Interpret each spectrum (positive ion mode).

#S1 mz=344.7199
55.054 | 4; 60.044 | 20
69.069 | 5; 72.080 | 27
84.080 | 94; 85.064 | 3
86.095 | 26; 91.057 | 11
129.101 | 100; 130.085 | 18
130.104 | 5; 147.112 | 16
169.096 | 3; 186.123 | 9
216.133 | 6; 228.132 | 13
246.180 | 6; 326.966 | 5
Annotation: Small ions: 130.085 C6H12NO2+, 129.101 C6H13N2O+, 86.095 C5H12N+, 84.080 C5H10N+, 72.080 C4H10N+, 60.044 C2H6NO+. tR 305 s.

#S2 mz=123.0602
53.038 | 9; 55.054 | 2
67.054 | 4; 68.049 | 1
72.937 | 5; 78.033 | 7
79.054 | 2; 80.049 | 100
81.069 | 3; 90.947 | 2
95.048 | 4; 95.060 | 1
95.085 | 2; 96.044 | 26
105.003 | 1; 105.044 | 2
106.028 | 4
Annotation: No confident match or formula. tR 305 s.

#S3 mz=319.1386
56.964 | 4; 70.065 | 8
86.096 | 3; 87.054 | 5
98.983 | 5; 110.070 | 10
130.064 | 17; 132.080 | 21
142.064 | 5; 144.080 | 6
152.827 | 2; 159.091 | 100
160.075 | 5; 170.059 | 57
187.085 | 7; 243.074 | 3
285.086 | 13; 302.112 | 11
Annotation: [M+H]+ of C15H18N4O4; probably Trp-Asn, NC(=O)CC(NC(=O)C(N)Cc1c[nH]c2ccccc12)C(=O)O or a near isomer. tR 312 s.
Peak assignments: 70.065 = C4H8N+ | 87.054 = C3H7N2O+ | 110.070 = C5H8N3+ | 130.064 = C9H8N+ | 132.080 = C9H10N+ | 142.064 = C10H8N+ | 144.080 = C10H10N+ | 159.091 = C10H11N2+ | 160.075 = C10H10NO+ | 170.059 = C11H8NO+ | 187.085 = C11H11N2O+ | 302.112 = C15H16N3O4+ (NH3 lost)
Candidates for C15H18N4O4 [M+H]+, with the chance of each: 77% Trp-Asn, NC(=O)CC(NC(=O)C(N)Cc1c[nH]c2ccccc12)C(=O)O | 23% other

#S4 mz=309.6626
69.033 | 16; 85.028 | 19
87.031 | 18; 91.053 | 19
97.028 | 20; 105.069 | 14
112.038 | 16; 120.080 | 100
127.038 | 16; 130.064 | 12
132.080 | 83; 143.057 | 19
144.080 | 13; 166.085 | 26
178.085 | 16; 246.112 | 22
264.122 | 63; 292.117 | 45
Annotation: Small ions: 105.069 C8H9+, 97.028 C5H5O2+, 91.053 C7H7+, 85.028 C4H5O2+, 69.033 C4H5O+. tR 319 s.

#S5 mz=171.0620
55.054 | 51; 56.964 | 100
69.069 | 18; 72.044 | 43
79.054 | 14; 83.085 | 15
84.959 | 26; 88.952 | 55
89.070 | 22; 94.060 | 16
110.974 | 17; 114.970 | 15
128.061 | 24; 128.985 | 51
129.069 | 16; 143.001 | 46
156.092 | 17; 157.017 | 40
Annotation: Best ion formula, uncertain: C6H12NaO4+. Some main peaks are unassigned, so the spectrum may be mixed. tR 336 s.

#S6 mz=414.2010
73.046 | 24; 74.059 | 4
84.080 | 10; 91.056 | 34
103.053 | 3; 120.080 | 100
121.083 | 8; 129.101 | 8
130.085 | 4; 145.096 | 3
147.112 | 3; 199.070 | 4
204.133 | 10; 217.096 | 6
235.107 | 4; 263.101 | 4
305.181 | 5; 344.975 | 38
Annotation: Best ion formula, uncertain: C22H28N3O5+. tR 347 s.
Peak assignments: 84.080 = C5H10N+ | 120.080 = C8H10N+ | 129.101 = C6H13N2O+ | 204.133 = C8H18N3O3+ | 217.096 = C12H13N2O2+

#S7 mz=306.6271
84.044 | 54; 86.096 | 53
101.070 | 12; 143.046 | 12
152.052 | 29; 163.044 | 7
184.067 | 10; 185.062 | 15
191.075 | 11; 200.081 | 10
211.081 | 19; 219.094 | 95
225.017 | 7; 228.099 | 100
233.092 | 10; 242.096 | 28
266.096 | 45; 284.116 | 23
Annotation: Small ions: 101.070 C4H9N2O+, 86.096 C5H12N+, 84.044 C4H6NO+. tR 350 s.

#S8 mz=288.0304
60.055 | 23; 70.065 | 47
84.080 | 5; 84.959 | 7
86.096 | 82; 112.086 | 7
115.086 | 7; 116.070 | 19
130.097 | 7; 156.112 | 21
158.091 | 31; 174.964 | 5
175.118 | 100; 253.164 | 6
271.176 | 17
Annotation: Small ions: 86.096 C5H12N+, 70.065 C4H8N+. tR 367 s.

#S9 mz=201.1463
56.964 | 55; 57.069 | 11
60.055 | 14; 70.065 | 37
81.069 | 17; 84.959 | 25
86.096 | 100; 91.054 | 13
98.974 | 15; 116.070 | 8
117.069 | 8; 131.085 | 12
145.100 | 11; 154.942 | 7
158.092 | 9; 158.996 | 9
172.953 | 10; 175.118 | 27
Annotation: Small ions: 158.092 C6H12N3O2+, 81.069 C6H9+, 57.069 C4H9+. tR 367 s.

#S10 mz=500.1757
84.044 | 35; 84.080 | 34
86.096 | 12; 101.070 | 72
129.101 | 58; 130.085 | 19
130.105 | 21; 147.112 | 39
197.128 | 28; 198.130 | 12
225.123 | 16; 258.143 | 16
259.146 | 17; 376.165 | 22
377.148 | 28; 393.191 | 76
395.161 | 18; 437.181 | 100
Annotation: Small ions: 147.112 C6H15N2O2+, 130.085 C6H12NO2+, 129.101 C6H13N2O+, 101.070 C4H9N2O+, 86.096 C5H12N+, 84.080 C5H10N+, 84.044 C4H6NO+. tR 369 s.

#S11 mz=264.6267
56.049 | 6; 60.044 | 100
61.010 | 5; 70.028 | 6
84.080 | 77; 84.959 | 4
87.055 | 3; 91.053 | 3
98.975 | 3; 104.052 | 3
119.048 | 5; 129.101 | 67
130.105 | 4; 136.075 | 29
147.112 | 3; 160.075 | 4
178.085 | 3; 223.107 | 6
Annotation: Small ions: 60.044 C2H6NO+, 56.049 C3H6N+. tR 373 s.

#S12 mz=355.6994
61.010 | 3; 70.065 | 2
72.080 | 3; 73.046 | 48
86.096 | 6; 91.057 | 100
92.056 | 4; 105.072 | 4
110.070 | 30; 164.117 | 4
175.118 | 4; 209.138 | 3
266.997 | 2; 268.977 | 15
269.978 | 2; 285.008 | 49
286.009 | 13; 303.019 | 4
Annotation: Small ions: 110.070 C5H8N3+, 86.096 C5H12N+. tR 382 s.

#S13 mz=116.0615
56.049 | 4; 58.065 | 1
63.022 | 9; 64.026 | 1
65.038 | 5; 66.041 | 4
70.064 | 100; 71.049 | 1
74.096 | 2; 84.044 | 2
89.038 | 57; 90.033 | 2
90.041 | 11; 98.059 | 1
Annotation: Small ions: 89.038 C7H5+, 63.022 C5H3+. tR 396 s.

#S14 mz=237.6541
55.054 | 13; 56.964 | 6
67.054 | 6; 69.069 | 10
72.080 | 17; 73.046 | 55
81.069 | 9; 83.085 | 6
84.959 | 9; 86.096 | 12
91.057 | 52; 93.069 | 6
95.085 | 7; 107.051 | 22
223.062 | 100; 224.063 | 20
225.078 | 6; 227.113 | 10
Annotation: No confident match or formula. tR 402 s.

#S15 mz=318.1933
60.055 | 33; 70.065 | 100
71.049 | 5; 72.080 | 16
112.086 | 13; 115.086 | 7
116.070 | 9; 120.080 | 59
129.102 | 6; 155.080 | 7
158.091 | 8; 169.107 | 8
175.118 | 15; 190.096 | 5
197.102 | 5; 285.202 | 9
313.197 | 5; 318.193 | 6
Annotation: Small ions: 169.107 C7H13N4O+, 158.091 C6H12N3O2+, 155.080 C7H11N2O2+, 129.102 C6H13N2O+, 120.080 C8H10N+, 116.070 C5H10NO2+, 115.086 C5H11N2O+, 112.086 C5H10N3+, 72.080 C4H10N+, 71.049 C4H7O+, 70.065 C4H8N+. tR 411 s.

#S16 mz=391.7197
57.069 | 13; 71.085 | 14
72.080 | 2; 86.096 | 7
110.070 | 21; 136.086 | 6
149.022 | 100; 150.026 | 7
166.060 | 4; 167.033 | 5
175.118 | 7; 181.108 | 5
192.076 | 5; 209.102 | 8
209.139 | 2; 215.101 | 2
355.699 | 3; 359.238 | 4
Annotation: Small ions: 136.086 C7H10N3+, 110.070 C5H8N3+, 86.096 C5H12N+, 71.085 C5H11+, 57.069 C4H9+. tR 411 s.

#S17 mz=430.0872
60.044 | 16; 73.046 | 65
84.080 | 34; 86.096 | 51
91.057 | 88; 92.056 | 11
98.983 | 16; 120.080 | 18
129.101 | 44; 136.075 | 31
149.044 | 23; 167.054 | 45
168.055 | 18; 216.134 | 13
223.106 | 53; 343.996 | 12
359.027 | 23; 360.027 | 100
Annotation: Small ions: 149.044 C5H9O5+, 136.075 C8H10NO+, 129.101 C6H13N2O+, 120.080 C8H10N+, 86.096 C5H12N+, 84.080 C5H10N+, 60.044 C2H6NO+. tR 421 s.

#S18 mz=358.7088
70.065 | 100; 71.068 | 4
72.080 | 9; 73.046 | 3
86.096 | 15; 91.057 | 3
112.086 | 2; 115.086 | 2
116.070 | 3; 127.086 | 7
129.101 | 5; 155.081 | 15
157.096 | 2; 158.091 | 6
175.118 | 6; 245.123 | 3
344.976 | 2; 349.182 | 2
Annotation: Small ions: 158.091 C6H12N3O2+, 155.081 C7H11N2O2+, 129.101 C6H13N2O+, 127.086 C6H11N2O+, 86.096 C5H12N+, 72.080 C4H10N+, 70.065 C4H8N+. tR 427 s.

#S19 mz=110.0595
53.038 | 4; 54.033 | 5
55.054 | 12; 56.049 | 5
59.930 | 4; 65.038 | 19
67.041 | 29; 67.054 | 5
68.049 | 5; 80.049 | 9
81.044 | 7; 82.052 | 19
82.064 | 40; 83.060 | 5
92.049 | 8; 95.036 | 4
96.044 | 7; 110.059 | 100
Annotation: Ion C6H8NO+, likely [M+H]+ of C6H7NO; structure open. tR 432 s.
Peak assignments: 53.038 = C4H5+ (C2H3NO lost) | 54.033 = C3H4N+ (C3H4O lost) | 55.054 = C4H7+ (C2HNO lost) | 56.049 = C3H6N+ (C3H2O lost) | 65.038 = C5H5+ (CH3NO lost) | 67.054 = C5H7+ (HNCO lost) | 68.049 = C4H6N+ (C2H2O lost) | 80.049 = C5H6N+ (CH2O lost) | 82.064 = C5H8N+ (CO lost) | 92.049 = C6H6N+ (H2O lost) | 95.036 = C5H5NO+• | 96.044 = C5H6NO+ (CH2 lost) | 110.059 = C6H8NO+ (precursor)

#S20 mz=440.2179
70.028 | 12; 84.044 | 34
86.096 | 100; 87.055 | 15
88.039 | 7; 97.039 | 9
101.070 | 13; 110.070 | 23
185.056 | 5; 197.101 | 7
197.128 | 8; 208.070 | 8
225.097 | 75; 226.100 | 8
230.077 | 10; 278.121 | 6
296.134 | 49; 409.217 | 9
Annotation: Small ions: 110.070 C5H8N3+, 101.070 C4H9N2O+, 97.039 C4H5N2O+, 88.039 C3H6NO2+, 87.055 C3H7N2O+, 86.096 C5H12N+, 84.044 C4H6NO+, 70.028 C3H4NO+. tR 463 s.

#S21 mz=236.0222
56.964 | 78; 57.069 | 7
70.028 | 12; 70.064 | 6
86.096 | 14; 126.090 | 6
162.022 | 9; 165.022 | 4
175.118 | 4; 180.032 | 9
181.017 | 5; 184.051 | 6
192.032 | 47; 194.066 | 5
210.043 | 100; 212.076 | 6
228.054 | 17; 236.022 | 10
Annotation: Likely calcium adduct ion: CaC9H10NO4+. tR 466 s.

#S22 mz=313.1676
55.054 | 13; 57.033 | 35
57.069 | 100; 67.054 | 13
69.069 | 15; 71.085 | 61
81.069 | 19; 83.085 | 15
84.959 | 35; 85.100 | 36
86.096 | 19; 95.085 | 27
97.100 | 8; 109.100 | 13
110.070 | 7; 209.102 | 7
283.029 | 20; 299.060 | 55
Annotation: Small ions: 110.070 C5H8N3+, 109.100 C8H13+, 97.100 C7H13+, 95.085 C7H11+, 86.096 C5H12N+, 85.100 C6H13+, 83.085 C6H11+, 81.069 C6H9+, 71.085 C5H11+, 69.069 C5H9+, 67.054 C5H7+, 57.069 C4H9+, 57.033 C3H5O+, 55.054 C4H7+. tR 475 s.

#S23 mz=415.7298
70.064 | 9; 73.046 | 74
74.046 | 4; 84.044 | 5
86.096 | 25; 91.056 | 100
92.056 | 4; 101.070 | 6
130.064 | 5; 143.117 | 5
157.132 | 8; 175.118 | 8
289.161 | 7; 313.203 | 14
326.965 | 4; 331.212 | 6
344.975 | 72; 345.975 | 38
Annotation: Small ions: 157.132 C8H17N2O+, 130.064 C9H8N+, 101.070 C4H9N2O+, 86.096 C5H12N+, 84.044 C4H6NO+, 70.064 C4H8N+. tR 476 s.

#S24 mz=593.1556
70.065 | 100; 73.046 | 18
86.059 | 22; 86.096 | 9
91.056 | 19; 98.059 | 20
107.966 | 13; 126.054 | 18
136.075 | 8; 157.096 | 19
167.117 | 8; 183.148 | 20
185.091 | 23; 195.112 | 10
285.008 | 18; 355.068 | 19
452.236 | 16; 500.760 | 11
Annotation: Small ions: 167.117 C9H15N2O+, 157.096 C7H13N2O2+, 136.075 C8H10NO+, 126.054 C6H8NO2+, 98.059 C5H8NO+, 86.096 C5H12N+, 86.059 C4H8NO+, 70.065 C4H8N+. tR 494 s.

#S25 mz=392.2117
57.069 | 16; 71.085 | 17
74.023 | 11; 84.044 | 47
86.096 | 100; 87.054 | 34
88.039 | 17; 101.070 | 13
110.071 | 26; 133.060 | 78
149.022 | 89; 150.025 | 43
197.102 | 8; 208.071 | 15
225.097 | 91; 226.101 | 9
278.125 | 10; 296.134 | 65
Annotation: Small ions: 110.071 C5H8N3+, 101.070 C4H9N2O+, 88.039 C3H6NO2+, 87.054 C3H7N2O+, 86.096 C5H12N+, 84.044 C4H6NO+, 74.023 C2H4NO2+, 71.085 C5H11+, 57.069 C4H9+. tR 495 s.

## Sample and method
Organism: Homo sapiens
Acquired on: Orbitrap Fusion Lumos
Run details: material: plasma (NIST RM 8231 suite); group: suite 3 material A; method: C18 HSS T3, positive mode; extract: cold ethanol protein precipitation
Title: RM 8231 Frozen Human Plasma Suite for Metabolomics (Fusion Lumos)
